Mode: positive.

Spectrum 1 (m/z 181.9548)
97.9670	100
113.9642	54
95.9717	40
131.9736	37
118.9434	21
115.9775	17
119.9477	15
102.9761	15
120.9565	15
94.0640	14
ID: Reads as inorganic or metal-containing ion. Elutes at 2.1 min.

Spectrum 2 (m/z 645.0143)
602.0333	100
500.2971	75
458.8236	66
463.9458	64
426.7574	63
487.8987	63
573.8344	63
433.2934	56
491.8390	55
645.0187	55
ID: Reads as inorganic or metal-containing ion. Elutes at 2.1 min.

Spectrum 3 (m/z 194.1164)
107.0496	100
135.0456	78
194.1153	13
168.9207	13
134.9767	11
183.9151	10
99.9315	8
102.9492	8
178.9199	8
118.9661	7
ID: The ion is C11H16NO2+. A better scan would help confirm this. Elutes at 2.2 min.

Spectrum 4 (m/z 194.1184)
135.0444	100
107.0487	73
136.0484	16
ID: The ion is C11H16NO2+. A better scan would help confirm this. Elutes at 2.2 min.
Peak assignments: 135.0444 C8H7O2+ (loss of C3H9N); 107.0487 C7H7O+ (loss of C4H9NO)

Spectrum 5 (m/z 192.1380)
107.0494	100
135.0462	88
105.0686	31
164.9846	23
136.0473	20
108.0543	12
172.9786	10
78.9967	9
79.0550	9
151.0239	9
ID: The ion is C12H18NO+. Some main peaks are unassigned, so the spectrum may be mixed. Elutes at 2.3 min.

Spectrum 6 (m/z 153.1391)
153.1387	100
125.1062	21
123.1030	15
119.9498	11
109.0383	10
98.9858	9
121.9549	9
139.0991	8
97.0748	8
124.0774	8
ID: The ion is C9H17N2+. A better scan would help confirm this. Elutes at 2.3 min.

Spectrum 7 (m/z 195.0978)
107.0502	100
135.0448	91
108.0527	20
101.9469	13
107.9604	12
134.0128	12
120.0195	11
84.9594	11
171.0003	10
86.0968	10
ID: No confident match or formula. Elutes at 2.4 min.

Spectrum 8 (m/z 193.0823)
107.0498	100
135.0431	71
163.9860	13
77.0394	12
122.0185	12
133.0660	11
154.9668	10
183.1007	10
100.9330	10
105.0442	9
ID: Best ion formula, uncertain: C9H14NaO3+. A better scan would help confirm this. Elutes at 2.4 min.

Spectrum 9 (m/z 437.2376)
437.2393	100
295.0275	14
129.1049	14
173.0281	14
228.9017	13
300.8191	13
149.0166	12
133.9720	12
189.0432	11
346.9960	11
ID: Best ion formula, uncertain: C19H34N4NaO6+. This ion alone may not settle the call. Elutes at 2.4 min.

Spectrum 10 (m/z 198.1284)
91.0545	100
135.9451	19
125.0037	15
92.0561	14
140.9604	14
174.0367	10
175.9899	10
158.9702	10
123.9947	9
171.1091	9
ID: Best ion formula, uncertain: C14H16N+. Elutes at 2.5 min.
Peak assignments: 91.0545 C7H7+

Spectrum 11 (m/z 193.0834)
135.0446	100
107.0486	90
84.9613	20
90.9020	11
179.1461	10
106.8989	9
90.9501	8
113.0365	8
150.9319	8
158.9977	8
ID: The ion is C9H14NaO3+. This ion alone may not settle the call. Elutes at 2.8 min.

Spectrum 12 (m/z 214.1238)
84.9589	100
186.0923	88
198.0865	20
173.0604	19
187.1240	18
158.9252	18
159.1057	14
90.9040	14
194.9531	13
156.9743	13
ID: The ion is C14H16NO+. A better scan would help confirm this. Some main peaks are unassigned, so the spectrum may be mixed. Elutes at 2.9 min.

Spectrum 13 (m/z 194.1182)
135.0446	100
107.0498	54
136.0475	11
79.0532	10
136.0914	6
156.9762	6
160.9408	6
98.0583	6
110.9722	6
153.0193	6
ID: The ion is C11H16NO2+. A better scan would help confirm this. Elutes at 2.9 min.
Peak assignments: 135.0446 C8H7O2+ (loss of C3H9N); 107.0498 C7H7O+ (loss of C4H9NO)

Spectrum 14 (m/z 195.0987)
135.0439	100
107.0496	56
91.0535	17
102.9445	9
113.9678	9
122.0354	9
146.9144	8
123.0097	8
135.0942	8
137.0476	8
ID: Unknown. Elutes at 2.9 min.

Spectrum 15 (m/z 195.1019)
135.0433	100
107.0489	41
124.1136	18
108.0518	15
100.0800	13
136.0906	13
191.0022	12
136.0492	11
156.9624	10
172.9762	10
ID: Best ion formula, uncertain: C11H15O3+. Elutes at 3.0 min.
Peak assignments: 135.0433 C8H7O2+ (loss of C3H8O); 107.0489 C7H7O+ (loss of C4H8O2)

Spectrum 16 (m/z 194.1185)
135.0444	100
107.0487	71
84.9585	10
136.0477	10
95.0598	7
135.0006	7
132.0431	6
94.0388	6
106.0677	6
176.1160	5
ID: The ion is C11H16NO2+. A better scan would help confirm this. Elutes at 3.5 min.
Peak assignments: 135.0444 C8H7O2+ (loss of C3H9N); 107.0487 C7H7O+ (loss of C4H9NO)

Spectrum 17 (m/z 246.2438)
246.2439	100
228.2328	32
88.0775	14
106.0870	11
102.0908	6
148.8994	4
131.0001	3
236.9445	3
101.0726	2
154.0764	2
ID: The ion is C14H32NO2+. A better scan would help confirm this. Elutes at 3.6 min.
Chance of each structure for C14H28O2 [M+NH4]+: Myristic acid, CCCCCCCCCCCCCC(=O)O, p=0.30; other, p=0.70
Peak assignments: 246.2439 C14H32NO2+ precursor; 228.2328 C14H30NO+ (loss of H2O); 106.0870 C4H12NO2+; 102.0908 C5H12NO+

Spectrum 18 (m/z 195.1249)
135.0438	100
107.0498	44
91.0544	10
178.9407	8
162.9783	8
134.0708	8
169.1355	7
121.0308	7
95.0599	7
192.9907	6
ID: By mass alone: 134.0708 C7H8N3+, 95.0599 C5H7N2+. Elutes at 3.8 min.

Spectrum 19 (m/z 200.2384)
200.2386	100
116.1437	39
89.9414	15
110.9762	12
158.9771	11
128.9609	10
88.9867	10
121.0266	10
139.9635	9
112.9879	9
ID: Best ion formula, uncertain: C13H30N+. A better scan would help confirm this. Elutes at 3.8 min.

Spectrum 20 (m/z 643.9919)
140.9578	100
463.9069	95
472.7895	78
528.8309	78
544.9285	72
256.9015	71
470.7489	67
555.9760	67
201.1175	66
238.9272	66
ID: Reads as inorganic or metal-containing ion. Elutes at 3.8 min.

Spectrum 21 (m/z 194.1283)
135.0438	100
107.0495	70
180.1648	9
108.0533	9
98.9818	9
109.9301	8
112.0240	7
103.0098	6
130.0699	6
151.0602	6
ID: Best ion formula, uncertain: C10H16N3O+. This spectrum alone may not be enough to confirm it. Elutes at 4.1 min.

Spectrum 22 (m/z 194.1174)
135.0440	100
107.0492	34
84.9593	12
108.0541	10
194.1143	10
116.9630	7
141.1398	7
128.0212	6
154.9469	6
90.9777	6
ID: The ion is C11H16NO2+. A better scan would help confirm this. Elutes at 4.2 min.
Chance of each structure for C11H16NO2 [M]+: (4-carboxyphenyl)methyl-trimethylazanium, C[N+](C)(C)Cc1ccc(C(=O)O)cc1, p=0.24; other, p=0.76
Peak assignments: 135.0440 C8H7O2+ (loss of C3H9N); 107.0492 C7H7O+ (loss of C4H9NO)

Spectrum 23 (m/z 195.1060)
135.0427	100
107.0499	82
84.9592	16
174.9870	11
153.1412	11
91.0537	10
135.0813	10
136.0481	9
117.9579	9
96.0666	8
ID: Unassigned. Elutes at 4.2 min.

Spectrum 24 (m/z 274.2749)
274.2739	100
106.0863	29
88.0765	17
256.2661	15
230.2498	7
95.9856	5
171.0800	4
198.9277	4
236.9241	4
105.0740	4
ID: The ion is C16H36NO2+. Elutes at 4.3 min.

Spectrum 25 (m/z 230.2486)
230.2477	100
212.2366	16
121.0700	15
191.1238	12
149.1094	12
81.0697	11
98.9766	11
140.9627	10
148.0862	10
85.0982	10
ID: Best ion formula, uncertain: C14H32NO+. A better scan would help confirm this. Elutes at 4.4 min.

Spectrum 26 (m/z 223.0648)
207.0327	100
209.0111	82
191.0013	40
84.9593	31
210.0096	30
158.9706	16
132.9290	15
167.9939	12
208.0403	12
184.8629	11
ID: Best ion formula, uncertain: C9H19S3+. A better scan would help confirm this. Some main peaks are unassigned, so the spectrum may be mixed. Elutes at 4.5 min.

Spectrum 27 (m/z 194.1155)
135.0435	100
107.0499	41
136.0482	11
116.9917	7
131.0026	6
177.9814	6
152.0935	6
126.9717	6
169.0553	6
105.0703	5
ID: Not annotated. Elutes at 4.6 min.

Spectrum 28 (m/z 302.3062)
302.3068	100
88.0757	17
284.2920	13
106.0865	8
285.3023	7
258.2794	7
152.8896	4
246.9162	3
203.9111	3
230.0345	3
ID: Likely formula C18H39NO2 ([M+H]+, ion C18H40NO2+). Elutes at 5.1 min.

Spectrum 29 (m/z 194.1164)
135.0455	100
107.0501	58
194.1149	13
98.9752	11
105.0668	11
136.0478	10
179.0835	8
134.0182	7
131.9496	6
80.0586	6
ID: The ion is C11H16NO2+. A better scan would help confirm this. Elutes at 5.1 min.

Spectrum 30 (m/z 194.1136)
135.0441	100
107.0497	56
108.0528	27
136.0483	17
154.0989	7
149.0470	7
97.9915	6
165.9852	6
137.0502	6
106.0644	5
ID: No annotation. Elutes at 5.3 min.

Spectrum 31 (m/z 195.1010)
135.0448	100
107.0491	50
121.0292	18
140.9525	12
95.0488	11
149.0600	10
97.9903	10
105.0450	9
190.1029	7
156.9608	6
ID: Likely formula C11H14O3 ([M+H]+, ion C11H15O3+). Elutes at 5.5 min.
Peak assignments: 149.0600 C9H9O2+ (loss of C2H6O); 135.0448 C8H7O2+ (loss of C3H8O); 121.0292 C7H5O2+ (loss of C4H10O); 107.0491 C7H7O+ (loss of C4H8O2); 95.0488 C6H7O+

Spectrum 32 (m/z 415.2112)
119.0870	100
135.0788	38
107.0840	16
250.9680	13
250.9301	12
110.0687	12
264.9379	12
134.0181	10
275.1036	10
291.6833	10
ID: Best ion formula, uncertain: C24H31O6+. Some main peaks are unassigned, so the spectrum may be mixed. Elutes at 5.5 min.

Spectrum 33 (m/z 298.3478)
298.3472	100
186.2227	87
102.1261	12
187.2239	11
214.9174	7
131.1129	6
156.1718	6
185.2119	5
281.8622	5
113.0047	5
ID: The ion is C20H44N+. A better scan would help confirm this. Elutes at 5.8 min.
Peak assignments: 298.3472 C20H44N+ precursor; 186.2227 C12H28N+

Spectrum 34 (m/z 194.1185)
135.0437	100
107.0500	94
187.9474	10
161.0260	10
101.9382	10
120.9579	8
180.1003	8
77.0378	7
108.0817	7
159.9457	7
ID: The ion is C11H16NO2+. A better scan would help confirm this. Elutes at 5.8 min.
Peak assignments: 135.0437 C8H7O2+ (loss of C3H9N); 108.0817 C7H10N+ (loss of C4H6O2); 107.0500 C7H7O+ (loss of C4H9NO); 77.0378 C6H5+

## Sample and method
Acquired on: maXis
This injection: method: polar C18 reverse phase, positive ESI, maXis Q-ToF; run type: blank
Study: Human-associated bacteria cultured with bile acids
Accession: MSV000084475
